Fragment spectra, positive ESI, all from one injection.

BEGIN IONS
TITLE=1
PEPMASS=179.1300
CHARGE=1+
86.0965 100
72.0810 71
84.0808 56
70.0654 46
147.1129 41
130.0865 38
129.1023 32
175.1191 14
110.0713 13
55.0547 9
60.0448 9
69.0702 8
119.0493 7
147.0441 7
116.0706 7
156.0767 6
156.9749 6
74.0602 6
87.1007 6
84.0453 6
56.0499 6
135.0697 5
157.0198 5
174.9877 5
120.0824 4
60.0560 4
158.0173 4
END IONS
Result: By mass alone: 86.0965 C5H12N+, 84.0808 C5H10N+, 72.0810 C4H10N+. Commonly read as 86.0965 (leucine or isoleucine immonium), 84.0808 (lysine or pipecolate immonium), though other structures fit. Observed at 0.5 min.

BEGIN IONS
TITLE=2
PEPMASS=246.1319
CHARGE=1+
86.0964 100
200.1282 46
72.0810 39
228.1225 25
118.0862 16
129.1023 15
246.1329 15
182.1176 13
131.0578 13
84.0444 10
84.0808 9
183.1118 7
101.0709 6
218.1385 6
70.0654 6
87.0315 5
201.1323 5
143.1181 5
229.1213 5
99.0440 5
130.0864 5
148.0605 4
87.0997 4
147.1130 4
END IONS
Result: Mass differences fit H2O to 228.1225, CH2O2 to 200.1282, CH2O2 + H2O to 182.1176. Main product ions: 228.1225 C11H18NO4+, 200.1282 C10H18NO3+, 86.0964 C5H12N+, 72.0810 C4H10N+. Ion C11H20NO5+, likely [M+H]+ of C11H19NO5; structure open. Class: Carboxylic acids and derivatives. Confidence 0.86. Observed at 0.5 min.

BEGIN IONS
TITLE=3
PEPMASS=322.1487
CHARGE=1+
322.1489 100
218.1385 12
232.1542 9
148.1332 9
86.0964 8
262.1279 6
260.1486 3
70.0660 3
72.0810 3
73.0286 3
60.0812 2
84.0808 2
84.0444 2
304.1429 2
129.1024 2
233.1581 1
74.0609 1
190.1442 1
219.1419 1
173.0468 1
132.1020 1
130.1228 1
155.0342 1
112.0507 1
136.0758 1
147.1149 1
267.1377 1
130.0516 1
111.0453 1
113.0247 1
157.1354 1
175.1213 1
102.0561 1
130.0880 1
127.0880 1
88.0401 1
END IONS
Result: Mass differences fit C2H4O2 to 262.1279. Ion formula probably C13H24NO8+. Confidence 0.76. Observed at 0.5 min.

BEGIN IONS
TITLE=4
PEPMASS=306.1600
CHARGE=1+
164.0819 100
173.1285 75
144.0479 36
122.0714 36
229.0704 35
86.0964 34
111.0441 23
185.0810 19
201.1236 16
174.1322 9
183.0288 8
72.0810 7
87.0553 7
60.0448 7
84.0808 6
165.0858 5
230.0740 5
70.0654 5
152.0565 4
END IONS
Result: By mass alone: 87.0553 C3H7N2O+, 86.0964 C5H12N+, 72.0810 C4H10N+. Commonly read as 86.0964 (leucine or isoleucine immonium), though other structures fit. Observed at 0.5 min.

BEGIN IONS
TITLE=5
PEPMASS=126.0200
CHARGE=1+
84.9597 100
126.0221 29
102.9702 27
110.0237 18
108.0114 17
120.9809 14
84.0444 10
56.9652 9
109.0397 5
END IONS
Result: Ion C2H8NO3S+, likely [M+H]+ of C2H7NO3S; structure open. Some main peaks are unassigned, so the spectrum may be mixed. Observed at 0.5 min.

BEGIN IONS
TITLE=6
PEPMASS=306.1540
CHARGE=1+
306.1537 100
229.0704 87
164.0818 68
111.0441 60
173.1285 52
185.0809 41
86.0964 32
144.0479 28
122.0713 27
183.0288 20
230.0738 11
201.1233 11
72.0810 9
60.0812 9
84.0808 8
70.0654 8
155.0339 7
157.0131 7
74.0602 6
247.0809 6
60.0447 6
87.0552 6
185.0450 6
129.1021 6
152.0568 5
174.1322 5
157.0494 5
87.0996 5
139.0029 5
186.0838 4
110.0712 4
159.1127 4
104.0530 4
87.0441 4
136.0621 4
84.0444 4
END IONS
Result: Ion formula probably C13H24NO7+. A better scan would help confirm this. Confidence 0.68. Observed at 0.5 min.

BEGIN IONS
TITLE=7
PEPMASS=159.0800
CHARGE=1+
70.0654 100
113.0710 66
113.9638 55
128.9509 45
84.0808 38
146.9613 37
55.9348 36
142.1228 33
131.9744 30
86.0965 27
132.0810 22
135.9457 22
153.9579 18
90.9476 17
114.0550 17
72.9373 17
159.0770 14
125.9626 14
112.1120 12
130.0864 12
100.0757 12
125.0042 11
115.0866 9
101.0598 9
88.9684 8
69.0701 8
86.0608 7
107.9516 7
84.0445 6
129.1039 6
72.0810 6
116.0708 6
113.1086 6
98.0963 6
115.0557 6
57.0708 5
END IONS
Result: By mass alone: 112.1120 C7H14N+, 86.0965 C5H12N+, 84.0808 C5H10N+. Commonly read as 86.0965 (leucine or isoleucine immonium), 84.0808 (lysine or pipecolate immonium), though other structures fit. Observed at 0.6 min.

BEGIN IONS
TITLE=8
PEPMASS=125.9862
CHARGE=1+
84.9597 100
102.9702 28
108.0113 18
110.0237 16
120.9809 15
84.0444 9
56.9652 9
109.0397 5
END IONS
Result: Probably not a sample metabolite as such: calcium adduct ion, CaC3H4NO2+. Confidence 0.65. Observed at 0.6 min.

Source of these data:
Organism or sample type: Mus musculus
Mass spectrometer: Q Exactive
Study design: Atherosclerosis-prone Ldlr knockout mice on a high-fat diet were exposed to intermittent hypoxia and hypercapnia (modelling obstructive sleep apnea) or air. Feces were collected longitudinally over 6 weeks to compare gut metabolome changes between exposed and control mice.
Medium: high-fat diet
Time: age 12.5 weeks
Genotype: Ldlr knockout
Material: feces
Treatment: intermittent hypoxia and hypercapnia
Health: obstructive sleep apnea model
Method: RPLC positive mode Q Exactive
Title: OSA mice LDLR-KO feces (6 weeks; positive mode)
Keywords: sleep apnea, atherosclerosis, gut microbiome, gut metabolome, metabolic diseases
